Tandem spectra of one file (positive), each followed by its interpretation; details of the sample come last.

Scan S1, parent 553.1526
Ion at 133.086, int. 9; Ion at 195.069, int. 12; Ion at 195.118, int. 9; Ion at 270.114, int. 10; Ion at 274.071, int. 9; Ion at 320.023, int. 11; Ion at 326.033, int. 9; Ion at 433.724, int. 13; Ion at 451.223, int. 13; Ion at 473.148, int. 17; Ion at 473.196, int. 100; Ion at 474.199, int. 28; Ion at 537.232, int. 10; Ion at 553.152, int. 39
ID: Neutral losses: SO3 to 473.196. Observed at 145 s.

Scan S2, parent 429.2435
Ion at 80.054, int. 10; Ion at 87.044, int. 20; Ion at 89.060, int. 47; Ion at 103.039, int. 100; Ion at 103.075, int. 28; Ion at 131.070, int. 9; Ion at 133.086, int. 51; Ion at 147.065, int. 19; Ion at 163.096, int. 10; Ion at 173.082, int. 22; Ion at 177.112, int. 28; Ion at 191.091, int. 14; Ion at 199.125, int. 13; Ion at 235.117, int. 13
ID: Fragments with one fitting formula: 103.039 C4H7O3+, 89.060 C4H9O2+, 87.044 C4H7O2+. Observed at 198 s.

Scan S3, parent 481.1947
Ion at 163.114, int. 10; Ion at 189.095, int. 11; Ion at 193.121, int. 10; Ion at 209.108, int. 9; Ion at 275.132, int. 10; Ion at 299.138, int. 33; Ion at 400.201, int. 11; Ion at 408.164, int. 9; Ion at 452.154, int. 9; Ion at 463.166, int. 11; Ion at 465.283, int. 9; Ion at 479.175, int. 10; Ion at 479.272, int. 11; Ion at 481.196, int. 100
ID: No annotation. Observed at 257 s.

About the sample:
Sample origin: Homo sapiens
Acquired on: maXis impact HD
Material: stool (fecal swab)
Extract: 90% ethanol-water
Method: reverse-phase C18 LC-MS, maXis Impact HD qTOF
Title: American Gut Phase 1 - Metabolomics
Tags: human, stool, fecal, metabolome
MassIVE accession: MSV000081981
